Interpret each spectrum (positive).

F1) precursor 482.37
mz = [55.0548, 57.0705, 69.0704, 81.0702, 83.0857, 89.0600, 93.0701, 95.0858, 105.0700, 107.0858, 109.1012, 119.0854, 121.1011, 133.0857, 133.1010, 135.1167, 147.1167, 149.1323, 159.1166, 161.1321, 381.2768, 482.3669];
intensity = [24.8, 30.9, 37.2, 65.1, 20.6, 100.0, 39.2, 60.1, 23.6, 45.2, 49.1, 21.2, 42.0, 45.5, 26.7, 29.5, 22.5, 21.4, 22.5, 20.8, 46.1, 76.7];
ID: Low-mass fragments fit 159.1166 C12H15+, 149.1323 C11H17+, 147.1167 C11H15+, 135.1167 C10H15+, 133.1010 C10H13+, 133.0857 C6H13O3+, 119.0854 C9H11+, 109.1012 C8H13+, 107.0858 C8H11+, 105.0700 C8H9+, 95.0858 C7H11+, 93.0701 C7H9+, 89.0600 C4H9O2+, 83.0857 C6H11+, 81.0702 C6H9+, 69.0704 C5H9+, 57.0705 C4H9+, 55.0548 C4H7+. Possible markers: 133.0857 (polyethylene glycol unit), 89.0600 (polyethylene glycol unit). RT = 479 s

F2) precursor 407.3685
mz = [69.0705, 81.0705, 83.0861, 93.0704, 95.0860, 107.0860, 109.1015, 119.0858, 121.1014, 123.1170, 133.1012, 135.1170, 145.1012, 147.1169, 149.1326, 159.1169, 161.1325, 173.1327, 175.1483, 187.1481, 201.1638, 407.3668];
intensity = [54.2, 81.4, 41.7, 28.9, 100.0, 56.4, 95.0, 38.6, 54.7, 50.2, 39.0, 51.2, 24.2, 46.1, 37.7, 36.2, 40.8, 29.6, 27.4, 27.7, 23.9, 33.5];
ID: Low-mass fragments fit 173.1327 C13H17+, 161.1325 C12H17+, 159.1169 C12H15+, 149.1326 C11H17+, 147.1169 C11H15+, 145.1012 C11H13+, 135.1170 C10H15+, 133.1012 C10H13+, 123.1170 C9H15+, 119.0858 C9H11+, 109.1015 C8H13+, 107.0860 C8H11+, 95.0860 C7H11+, 93.0704 C7H9+, 83.0861 C6H11+, 81.0705 C6H9+, 69.0705 C5H9+. RT = 473 s

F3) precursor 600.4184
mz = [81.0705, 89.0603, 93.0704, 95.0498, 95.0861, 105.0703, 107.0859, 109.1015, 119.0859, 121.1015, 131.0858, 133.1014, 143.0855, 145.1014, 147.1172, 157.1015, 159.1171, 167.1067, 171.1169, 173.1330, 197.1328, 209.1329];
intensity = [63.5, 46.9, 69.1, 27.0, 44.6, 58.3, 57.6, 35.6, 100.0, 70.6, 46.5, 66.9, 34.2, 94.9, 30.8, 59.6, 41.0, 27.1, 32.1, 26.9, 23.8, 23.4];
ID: Low-mass fragments fit 173.1330 C13H17+, 171.1169 C13H15+, 159.1171 C12H15+, 157.1015 C12H13+, 147.1172 C11H15+, 145.1014 C11H13+, 143.0855 C11H11+, 133.1014 C10H13+, 131.0858 C10H11+, 119.0859 C9H11+, 109.1015 C8H13+, 107.0859 C8H11+, 105.0703 C8H9+, 95.0861 C7H11+, 95.0498 C6H7O+, 93.0704 C7H9+, 89.0603 C4H9O2+, 81.0705 C6H9+. Possible markers: 89.0603 (polyethylene glycol unit). RT = 478 s

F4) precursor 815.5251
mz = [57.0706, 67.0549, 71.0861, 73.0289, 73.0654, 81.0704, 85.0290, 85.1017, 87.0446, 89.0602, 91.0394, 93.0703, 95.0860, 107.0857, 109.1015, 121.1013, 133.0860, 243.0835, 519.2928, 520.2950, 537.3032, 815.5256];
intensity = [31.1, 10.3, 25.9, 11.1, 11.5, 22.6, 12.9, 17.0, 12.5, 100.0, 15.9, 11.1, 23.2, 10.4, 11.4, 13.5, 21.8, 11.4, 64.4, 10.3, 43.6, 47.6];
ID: Low-mass fragments fit 133.0860 C6H13O3+, 109.1015 C8H13+, 107.0857 C8H11+, 95.0860 C7H11+, 93.0703 C7H9+, 91.0394 C3H7O3+, 89.0602 C4H9O2+, 87.0446 C4H7O2+, 85.1017 C6H13+, 85.0290 C4H5O2+, 81.0704 C6H9+, 73.0654 C4H9O+, 73.0289 C3H5O2+, 71.0861 C5H11+. Possible markers: 133.0860 (polyethylene glycol unit), 89.0602 (polyethylene glycol unit). RT = 486 s

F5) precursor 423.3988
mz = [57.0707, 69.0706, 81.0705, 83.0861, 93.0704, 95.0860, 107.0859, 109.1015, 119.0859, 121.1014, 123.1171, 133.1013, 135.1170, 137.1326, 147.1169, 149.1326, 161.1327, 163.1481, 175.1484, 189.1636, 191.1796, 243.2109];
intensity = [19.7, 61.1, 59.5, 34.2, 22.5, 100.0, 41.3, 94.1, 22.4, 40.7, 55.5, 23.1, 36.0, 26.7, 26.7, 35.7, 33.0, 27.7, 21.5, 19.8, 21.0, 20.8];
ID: Low-mass fragments fit 163.1481 C12H19+, 161.1327 C12H17+, 149.1326 C11H17+, 147.1169 C11H15+, 137.1326 C10H17+, 135.1170 C10H15+, 133.1013 C10H13+, 123.1171 C9H15+, 119.0859 C9H11+, 109.1015 C8H13+, 107.0859 C8H11+, 95.0860 C7H11+, 93.0704 C7H9+, 83.0861 C6H11+, 81.0705 C6H9+. RT = 474 s

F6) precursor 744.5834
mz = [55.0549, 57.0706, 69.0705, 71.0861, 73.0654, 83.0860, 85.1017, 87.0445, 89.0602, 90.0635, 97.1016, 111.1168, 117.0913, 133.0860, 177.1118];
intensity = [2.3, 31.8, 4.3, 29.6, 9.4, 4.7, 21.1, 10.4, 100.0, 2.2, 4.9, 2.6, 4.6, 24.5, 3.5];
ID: Low-mass fragments fit 133.0860 C6H13O3+, 89.0602 C4H9O2+, 87.0445 C4H7O2+, 85.1017 C6H13+, 73.0654 C4H9O+, 71.0861 C5H11+. Possible markers: 133.0860 (polyethylene glycol unit), 89.0602 (polyethylene glycol unit). RT = 486 s

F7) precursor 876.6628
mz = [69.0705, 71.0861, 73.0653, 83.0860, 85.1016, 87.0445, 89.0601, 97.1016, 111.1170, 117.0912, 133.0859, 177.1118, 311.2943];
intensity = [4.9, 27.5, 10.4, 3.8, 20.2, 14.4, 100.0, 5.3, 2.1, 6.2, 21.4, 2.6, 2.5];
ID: Low-mass fragments fit 133.0859 C6H13O3+, 117.0912 C6H13O2+, 97.1016 C7H13+, 89.0601 C4H9O2+, 87.0445 C4H7O2+, 85.1016 C6H13+, 73.0653 C4H9O+, 71.0861 C5H11+. Possible markers: 133.0859 (polyethylene glycol unit), 89.0601 (polyethylene glycol unit). RT = 484 s

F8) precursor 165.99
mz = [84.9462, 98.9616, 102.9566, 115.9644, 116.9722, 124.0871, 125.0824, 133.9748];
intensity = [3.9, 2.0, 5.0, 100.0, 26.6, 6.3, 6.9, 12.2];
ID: Reads as inorganic or metal-containing ion. Confidence 0.80. RT = 473 s

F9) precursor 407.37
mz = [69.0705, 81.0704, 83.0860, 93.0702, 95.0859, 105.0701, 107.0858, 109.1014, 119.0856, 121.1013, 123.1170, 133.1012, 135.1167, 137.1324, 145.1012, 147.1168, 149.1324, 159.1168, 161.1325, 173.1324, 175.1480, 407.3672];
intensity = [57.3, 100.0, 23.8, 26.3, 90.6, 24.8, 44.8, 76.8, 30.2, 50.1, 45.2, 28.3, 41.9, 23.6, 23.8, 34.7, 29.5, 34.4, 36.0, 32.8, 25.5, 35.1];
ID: Low-mass fragments fit 173.1324 C13H17+, 161.1325 C12H17+, 159.1168 C12H15+, 149.1324 C11H17+, 147.1168 C11H15+, 145.1012 C11H13+, 137.1324 C10H17+, 135.1167 C10H15+, 133.1012 C10H13+, 123.1170 C9H15+, 119.0856 C9H11+, 109.1014 C8H13+, 107.0858 C8H11+, 105.0701 C8H9+, 95.0859 C7H11+, 93.0702 C7H9+, 83.0860 C6H11+, 81.0704 C6H9+, 69.0705 C5H9+. RT = 480 s

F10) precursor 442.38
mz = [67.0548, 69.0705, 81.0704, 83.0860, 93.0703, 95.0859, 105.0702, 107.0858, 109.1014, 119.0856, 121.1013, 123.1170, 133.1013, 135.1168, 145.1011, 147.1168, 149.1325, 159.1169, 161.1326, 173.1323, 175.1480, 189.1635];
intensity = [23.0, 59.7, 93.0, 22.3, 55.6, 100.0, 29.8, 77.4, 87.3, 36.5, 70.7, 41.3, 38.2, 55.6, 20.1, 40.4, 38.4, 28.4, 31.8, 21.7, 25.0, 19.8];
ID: Low-mass fragments fit 173.1323 C13H17+, 161.1326 C12H17+, 159.1169 C12H15+, 149.1325 C11H17+, 147.1168 C11H15+, 145.1011 C11H13+, 135.1168 C10H15+, 133.1013 C10H13+, 123.1170 C9H15+, 119.0856 C9H11+, 109.1014 C8H13+, 107.0858 C8H11+, 105.0702 C8H9+, 95.0859 C7H11+, 93.0703 C7H9+, 83.0860 C6H11+, 81.0704 C6H9+, 69.0705 C5H9+, 67.0548 C5H7+. RT = 480 s

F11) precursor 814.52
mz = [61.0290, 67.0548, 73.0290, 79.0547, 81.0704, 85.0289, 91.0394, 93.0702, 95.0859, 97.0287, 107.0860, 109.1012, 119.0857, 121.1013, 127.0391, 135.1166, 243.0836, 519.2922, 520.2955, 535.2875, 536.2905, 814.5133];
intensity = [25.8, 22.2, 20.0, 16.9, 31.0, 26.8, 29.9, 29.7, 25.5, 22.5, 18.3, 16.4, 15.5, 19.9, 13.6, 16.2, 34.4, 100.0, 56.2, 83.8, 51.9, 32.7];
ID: Low-mass fragments fit 135.1166 C10H15+, 127.0391 C6H7O3+, 119.0857 C9H11+, 109.1012 C8H13+, 107.0860 C8H11+, 97.0287 C5H5O2+, 95.0859 C7H11+, 93.0702 C7H9+, 91.0394 C3H7O3+, 85.0289 C4H5O2+, 81.0704 C6H9+, 79.0547 C6H7+, 73.0290 C3H5O2+, 67.0548 C5H7+, 61.0290 C2H5O2+. RT = 475 s

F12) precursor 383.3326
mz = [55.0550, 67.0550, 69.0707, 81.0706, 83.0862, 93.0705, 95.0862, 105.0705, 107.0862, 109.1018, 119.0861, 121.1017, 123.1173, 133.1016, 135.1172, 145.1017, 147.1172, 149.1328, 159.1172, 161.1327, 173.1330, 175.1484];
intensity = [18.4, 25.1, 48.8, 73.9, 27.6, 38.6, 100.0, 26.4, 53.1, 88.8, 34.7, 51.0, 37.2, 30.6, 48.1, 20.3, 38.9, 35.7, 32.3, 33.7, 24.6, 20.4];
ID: Low-mass fragments fit 173.1330 C13H17+, 161.1327 C12H17+, 159.1172 C12H15+, 149.1328 C11H17+, 147.1172 C11H15+, 145.1017 C11H13+, 135.1172 C10H15+, 133.1016 C10H13+, 123.1173 C9H15+, 119.0861 C9H11+, 109.1018 C8H13+, 107.0862 C8H11+, 105.0705 C8H9+, 95.0862 C7H11+, 93.0705 C7H9+, 83.0862 C6H11+. RT = 475 s

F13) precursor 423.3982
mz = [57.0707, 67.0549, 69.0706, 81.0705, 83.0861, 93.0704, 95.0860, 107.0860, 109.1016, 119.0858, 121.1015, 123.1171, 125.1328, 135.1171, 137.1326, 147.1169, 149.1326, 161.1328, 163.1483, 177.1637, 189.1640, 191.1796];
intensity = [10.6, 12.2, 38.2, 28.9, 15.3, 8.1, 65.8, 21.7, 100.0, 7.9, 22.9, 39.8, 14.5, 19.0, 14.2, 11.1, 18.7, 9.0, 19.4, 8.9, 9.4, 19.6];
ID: Low-mass fragments fit 163.1483 C12H19+, 161.1328 C12H17+, 149.1326 C11H17+, 147.1169 C11H15+, 137.1326 C10H17+, 135.1171 C10H15+, 125.1328 C9H17+, 123.1171 C9H15+, 119.0858 C9H11+, 109.1016 C8H13+, 107.0860 C8H11+, 95.0860 C7H11+, 93.0704 C7H9+, 83.0861 C6H11+, 81.0705 C6H9+, 69.0706 C5H9+, 67.0549 C5H7+. RT = 484 s

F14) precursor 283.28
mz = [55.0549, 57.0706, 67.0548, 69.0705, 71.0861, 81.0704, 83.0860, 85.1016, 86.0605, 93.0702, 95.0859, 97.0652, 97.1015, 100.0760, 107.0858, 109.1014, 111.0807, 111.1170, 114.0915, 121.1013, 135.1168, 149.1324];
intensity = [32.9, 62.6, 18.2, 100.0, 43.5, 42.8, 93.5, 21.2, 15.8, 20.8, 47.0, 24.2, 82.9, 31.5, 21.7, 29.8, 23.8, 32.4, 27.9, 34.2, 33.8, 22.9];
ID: Low-mass fragments fit 83.0860 C6H11+, 81.0704 C6H9+, 71.0861 C5H11+, 69.0705 C5H9+, 67.0548 C5H7+. RT = 477 s

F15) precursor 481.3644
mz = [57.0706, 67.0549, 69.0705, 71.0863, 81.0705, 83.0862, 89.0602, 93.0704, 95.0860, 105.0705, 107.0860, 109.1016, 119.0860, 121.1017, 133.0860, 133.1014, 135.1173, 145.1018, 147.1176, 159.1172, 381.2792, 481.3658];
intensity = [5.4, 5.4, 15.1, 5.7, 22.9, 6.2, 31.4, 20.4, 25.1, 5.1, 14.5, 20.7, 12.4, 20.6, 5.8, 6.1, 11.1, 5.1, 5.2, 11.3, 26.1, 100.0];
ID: Low-mass fragments fit 159.1172 C12H15+, 147.1176 C11H15+, 145.1018 C11H13+, 135.1173 C10H15+, 133.1014 C10H13+, 133.0860 C6H13O3+, 119.0860 C9H11+, 109.1016 C8H13+, 107.0860 C8H11+, 105.0705 C8H9+, 95.0860 C7H11+, 93.0704 C7H9+, 89.0602 C4H9O2+, 83.0862 C6H11+, 81.0705 C6H9+, 69.0705 C5H9+, 67.0549 C5H7+. Possible markers: 133.0860 (polyethylene glycol unit), 89.0602 (polyethylene glycol unit). RT = 479 s

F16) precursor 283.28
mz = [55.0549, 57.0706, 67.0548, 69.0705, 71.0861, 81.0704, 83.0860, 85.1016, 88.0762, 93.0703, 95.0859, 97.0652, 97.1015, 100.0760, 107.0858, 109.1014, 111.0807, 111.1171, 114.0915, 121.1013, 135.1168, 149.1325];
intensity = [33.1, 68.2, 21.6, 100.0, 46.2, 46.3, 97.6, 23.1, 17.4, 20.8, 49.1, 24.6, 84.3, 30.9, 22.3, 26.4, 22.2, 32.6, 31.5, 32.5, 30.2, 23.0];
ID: Low-mass fragments fit 83.0860 C6H11+, 81.0704 C6H9+, 71.0861 C5H11+, 69.0705 C5H9+, 67.0548 C5H7+. RT = 473 s

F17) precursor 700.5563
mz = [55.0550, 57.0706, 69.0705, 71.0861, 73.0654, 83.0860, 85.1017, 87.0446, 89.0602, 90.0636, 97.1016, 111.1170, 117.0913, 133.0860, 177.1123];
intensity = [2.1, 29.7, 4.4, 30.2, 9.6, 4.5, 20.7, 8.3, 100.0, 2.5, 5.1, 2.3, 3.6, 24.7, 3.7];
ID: Low-mass fragments fit 133.0860 C6H13O3+, 97.1016 C7H13+, 89.0602 C4H9O2+, 87.0446 C4H7O2+, 85.1017 C6H13+, 73.0654 C4H9O+, 71.0861 C5H11+. Possible markers: 133.0860 (polyethylene glycol unit), 89.0602 (polyethylene glycol unit). RT = 487 s

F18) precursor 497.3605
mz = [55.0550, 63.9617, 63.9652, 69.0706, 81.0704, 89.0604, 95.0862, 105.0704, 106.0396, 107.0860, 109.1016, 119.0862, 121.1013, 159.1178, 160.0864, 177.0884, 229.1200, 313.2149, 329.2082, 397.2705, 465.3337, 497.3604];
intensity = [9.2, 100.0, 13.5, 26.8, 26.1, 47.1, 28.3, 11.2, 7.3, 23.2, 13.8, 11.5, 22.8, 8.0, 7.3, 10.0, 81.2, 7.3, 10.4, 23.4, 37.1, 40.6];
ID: Low-mass fragments fit 119.0862 C9H11+, 109.1016 C8H13+, 107.0860 C8H11+, 105.0704 C8H9+, 95.0862 C7H11+, 89.0604 C4H9O2+, 81.0704 C6H9+. Possible markers: 89.0604 (polyethylene glycol unit). RT = 479 s

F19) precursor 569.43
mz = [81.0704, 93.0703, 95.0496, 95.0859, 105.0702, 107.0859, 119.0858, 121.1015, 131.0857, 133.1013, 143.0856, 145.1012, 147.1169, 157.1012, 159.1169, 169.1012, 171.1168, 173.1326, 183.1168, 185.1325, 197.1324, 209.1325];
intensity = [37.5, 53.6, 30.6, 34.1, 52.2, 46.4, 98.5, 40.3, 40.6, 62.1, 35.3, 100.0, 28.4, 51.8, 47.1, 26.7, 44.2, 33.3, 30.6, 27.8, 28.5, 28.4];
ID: Low-mass fragments fit 173.1326 C13H17+, 171.1168 C13H15+, 169.1012 C13H13+, 159.1169 C12H15+, 157.1012 C12H13+, 147.1169 C11H15+, 145.1012 C11H13+, 143.0856 C11H11+, 133.1013 C10H13+, 131.0857 C10H11+, 119.0858 C9H11+, 107.0859 C8H11+, 105.0702 C8H9+, 95.0859 C7H11+, 95.0496 C6H7O+, 93.0703 C7H9+, 81.0704 C6H9+. RT = 481 s

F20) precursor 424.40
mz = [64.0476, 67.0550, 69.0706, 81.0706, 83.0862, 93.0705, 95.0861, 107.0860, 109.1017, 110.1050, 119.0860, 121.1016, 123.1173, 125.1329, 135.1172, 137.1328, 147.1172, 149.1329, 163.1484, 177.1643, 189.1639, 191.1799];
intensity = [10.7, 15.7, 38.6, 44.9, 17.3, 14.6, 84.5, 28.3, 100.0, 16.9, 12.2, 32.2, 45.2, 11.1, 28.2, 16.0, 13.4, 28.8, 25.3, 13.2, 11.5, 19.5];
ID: Ion formula probably C31H51+. The selected precursor is its M+1 isotope peak. Confidence 0.87. RT = 488 s

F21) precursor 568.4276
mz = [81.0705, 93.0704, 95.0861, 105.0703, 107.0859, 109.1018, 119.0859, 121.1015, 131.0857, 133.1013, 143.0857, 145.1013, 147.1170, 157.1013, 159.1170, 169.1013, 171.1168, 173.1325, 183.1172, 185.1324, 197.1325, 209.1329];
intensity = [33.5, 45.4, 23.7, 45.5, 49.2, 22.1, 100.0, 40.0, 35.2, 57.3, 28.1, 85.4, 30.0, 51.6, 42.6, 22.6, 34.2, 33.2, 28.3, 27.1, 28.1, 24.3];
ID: Low-mass fragments fit 173.1325 C13H17+, 171.1168 C13H15+, 169.1013 C13H13+, 159.1170 C12H15+, 157.1013 C12H13+, 147.1170 C11H15+, 145.1013 C11H13+, 143.0857 C11H11+, 133.1013 C10H13+, 131.0857 C10H11+, 119.0859 C9H11+, 109.1018 C8H13+, 107.0859 C8H11+, 105.0703 C8H9+, 95.0861 C7H11+, 93.0704 C7H9+, 81.0705 C6H9+. RT = 485 s

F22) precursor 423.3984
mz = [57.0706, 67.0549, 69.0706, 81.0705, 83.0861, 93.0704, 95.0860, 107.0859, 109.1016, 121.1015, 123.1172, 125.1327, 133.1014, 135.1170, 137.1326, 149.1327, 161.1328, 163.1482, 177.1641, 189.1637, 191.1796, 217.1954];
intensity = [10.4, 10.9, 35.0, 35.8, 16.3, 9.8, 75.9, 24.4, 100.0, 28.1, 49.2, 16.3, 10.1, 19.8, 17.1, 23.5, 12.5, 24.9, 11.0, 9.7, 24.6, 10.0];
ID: Low-mass fragments fit 163.1482 C12H19+, 161.1328 C12H17+, 149.1327 C11H17+, 137.1326 C10H17+, 135.1170 C10H15+, 133.1014 C10H13+, 125.1327 C9H17+, 123.1172 C9H15+, 109.1016 C8H13+, 107.0859 C8H11+, 95.0860 C7H11+, 93.0704 C7H9+, 83.0861 C6H11+, 81.0705 C6H9+. RT = 488 s

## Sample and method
Species: Euphorbiaceae
Instrument: Q-Exactive Plus
Preparation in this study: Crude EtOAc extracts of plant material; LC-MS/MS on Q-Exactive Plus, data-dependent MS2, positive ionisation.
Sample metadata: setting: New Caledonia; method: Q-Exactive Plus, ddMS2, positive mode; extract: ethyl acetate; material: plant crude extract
Title: New Caledonian Euphorbiaceae part2
